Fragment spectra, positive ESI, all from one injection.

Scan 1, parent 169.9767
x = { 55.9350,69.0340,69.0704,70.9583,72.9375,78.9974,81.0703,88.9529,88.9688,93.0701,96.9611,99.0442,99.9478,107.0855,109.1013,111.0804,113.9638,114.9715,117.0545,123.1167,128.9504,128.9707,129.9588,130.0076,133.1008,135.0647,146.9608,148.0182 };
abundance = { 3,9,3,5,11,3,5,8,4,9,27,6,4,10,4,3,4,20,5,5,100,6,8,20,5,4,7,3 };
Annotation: Likely iron adduct ion: FeC4H6N2O2+. Confidence 0.97. Retention 860 s.

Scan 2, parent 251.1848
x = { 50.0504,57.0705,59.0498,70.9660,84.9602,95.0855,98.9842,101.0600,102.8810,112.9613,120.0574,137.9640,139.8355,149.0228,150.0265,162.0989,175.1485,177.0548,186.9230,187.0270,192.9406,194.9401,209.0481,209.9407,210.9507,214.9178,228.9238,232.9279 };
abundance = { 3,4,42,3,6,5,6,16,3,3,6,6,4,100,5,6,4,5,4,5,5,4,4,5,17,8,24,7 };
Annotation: Low-mass fragments fit 59.0498 C3H7O+. Retention 858 s.

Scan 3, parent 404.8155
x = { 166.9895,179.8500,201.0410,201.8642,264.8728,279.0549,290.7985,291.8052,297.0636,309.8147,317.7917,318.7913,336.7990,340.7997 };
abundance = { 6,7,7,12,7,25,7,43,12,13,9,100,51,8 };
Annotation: Likely inorganic or metal-containing ion. Confidence 0.80. Retention 866 s.

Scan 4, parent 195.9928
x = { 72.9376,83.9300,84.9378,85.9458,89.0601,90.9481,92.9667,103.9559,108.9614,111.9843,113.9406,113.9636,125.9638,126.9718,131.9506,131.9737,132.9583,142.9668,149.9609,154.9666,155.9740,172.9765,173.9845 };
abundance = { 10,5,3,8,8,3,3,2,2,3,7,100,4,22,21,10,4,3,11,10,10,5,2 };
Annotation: Likely inorganic or metal-containing ion. Confidence 0.80. Retention 865 s.

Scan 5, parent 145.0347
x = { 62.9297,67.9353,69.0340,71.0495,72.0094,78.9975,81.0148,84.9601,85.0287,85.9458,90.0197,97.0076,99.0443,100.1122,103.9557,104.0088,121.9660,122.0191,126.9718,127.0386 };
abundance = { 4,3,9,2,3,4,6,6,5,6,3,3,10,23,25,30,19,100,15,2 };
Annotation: Unassigned. Retention 861 s.

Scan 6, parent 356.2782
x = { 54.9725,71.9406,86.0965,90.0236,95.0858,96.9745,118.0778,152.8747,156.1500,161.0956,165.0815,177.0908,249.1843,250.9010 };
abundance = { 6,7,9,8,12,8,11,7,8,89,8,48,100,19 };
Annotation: Ion formula probably C20H38NO4+. This scan alone may not settle the call. Confidence 0.76. Retention 860 s.
Fragment ions: 95.0858 C7H11+; 118.0778 C9H10+•; 161.0956 C11H13O+; 177.0908 C11H13O2+

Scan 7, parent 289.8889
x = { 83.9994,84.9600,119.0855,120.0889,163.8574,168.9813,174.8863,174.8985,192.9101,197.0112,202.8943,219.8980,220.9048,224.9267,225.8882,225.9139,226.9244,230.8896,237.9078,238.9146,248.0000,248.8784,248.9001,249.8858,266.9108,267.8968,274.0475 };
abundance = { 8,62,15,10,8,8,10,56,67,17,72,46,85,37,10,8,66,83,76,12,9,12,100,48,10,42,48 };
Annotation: Likely inorganic or metal-containing ion. Confidence 0.80. Retention 859 s.

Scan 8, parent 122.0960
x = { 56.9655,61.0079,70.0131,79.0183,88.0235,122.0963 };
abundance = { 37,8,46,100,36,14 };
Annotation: The ion is C8H12N+. This scan alone may not settle the call. Some main peaks are unassigned, so the spectrum may be mixed. Retention 863 s.

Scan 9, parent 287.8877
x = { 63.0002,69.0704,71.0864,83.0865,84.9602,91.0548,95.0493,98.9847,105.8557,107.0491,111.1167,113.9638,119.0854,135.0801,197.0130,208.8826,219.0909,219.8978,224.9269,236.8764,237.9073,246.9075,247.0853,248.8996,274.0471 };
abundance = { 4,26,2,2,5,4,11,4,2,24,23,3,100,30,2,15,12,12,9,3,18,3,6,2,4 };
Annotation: Low-mass fragments fit 69.0704 C5H9+. Retention 863 s.

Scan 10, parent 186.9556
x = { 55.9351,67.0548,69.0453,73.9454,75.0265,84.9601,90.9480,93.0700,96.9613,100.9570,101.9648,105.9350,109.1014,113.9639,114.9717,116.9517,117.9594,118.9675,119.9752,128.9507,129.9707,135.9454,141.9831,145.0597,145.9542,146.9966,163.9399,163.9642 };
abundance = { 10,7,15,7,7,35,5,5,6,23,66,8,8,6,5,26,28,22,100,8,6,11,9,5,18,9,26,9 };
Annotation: Likely inorganic or metal-containing ion. Confidence 0.80. Retention 859 s.

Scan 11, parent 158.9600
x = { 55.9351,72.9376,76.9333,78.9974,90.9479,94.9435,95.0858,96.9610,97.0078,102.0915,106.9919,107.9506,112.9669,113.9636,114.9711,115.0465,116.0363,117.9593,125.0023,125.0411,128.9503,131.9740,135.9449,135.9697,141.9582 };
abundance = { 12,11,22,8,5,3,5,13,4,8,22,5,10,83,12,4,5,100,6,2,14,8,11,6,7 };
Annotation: Likely inorganic or metal-containing ion. Confidence 0.80. Retention 858 s.

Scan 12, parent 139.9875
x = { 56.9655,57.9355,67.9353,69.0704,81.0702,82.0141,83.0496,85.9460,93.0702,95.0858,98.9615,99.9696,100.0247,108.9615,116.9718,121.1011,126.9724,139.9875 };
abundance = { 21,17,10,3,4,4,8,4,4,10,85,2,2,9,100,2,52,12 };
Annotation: Unassigned. Retention 858 s.

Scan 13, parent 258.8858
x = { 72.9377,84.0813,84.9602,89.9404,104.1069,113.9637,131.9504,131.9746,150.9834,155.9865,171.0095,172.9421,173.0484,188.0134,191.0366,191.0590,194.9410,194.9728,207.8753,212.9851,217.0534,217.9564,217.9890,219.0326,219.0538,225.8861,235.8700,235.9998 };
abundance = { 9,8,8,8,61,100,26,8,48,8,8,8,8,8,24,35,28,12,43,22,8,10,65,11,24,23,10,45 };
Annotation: Likely inorganic or metal-containing ion. Confidence 0.80. Retention 862 s.

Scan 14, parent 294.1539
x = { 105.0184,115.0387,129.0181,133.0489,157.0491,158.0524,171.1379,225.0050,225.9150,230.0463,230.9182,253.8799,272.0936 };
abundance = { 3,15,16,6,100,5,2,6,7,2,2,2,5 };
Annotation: [M+NH4]+ of C12H20O7, probably Triethyl citrate, CCOC(=O)CC(O)(CC(=O)OCC)C(=O)OCC. Confidence 0.86. Retention 864 s.
Structure candidates for C12H20O7 [M+NH4]+, most likely first: Triethyl citrate, CCOC(=O)CC(O)(CC(=O)OCC)C(=O)OCC, p=0.86; none of these, p=0.14
Fragment ions: 115.0387 C5H7O3+; 129.0181 C5H5O4+; 133.0489 C5H9O4+; 157.0491 C7H9O4+

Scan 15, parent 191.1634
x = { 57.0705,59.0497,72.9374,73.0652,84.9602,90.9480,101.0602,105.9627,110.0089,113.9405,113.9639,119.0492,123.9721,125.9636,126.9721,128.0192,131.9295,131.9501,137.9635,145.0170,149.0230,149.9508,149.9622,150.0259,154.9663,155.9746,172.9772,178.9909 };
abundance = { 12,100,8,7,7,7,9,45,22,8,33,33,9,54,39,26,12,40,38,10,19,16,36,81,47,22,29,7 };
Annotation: The ion is C10H23O3+. This scan alone may not settle the call. Some main peaks are unassigned, so the spectrum may be mixed. Retention 863 s.

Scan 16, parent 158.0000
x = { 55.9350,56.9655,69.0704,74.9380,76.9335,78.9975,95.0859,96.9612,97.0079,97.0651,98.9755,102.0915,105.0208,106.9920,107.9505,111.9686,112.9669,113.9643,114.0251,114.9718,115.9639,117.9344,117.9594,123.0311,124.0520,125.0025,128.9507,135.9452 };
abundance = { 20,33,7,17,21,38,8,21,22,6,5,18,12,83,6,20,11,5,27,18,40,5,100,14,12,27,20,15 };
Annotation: Likely inorganic or metal-containing ion. This scan alone may not settle the call. Confidence 0.78. Retention 860 s.

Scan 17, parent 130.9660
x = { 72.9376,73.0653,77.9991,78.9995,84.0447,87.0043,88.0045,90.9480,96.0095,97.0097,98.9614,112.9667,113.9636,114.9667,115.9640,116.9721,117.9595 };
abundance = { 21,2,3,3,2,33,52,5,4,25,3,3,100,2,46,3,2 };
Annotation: Likely iron adduct ion: FeC2H5NO2+. This scan alone may not settle the call. Confidence 0.95. Retention 860 s.

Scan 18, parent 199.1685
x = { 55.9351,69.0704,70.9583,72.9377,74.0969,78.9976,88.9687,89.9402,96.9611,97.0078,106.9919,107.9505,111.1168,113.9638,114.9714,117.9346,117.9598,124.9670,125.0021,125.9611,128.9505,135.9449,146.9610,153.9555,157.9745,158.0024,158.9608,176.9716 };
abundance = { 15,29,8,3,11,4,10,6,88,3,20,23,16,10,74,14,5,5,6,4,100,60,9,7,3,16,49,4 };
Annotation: Ion formula probably C12H23O2+. Some main peaks are unassigned, so the spectrum may be mixed. Retention 862 s.

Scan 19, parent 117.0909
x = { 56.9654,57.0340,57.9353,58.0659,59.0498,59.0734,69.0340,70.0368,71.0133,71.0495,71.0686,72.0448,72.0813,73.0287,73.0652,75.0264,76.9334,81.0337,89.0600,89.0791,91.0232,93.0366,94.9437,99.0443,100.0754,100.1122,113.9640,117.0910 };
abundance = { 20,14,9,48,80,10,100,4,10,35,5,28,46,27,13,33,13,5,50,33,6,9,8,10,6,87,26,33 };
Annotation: The ion is C6H13O2+. Retention 859 s.

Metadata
Listed for the study as a whole: Bacteria, Fungi
Instrument: Q Exactive Plus
Material: building material coupon swab
Setting: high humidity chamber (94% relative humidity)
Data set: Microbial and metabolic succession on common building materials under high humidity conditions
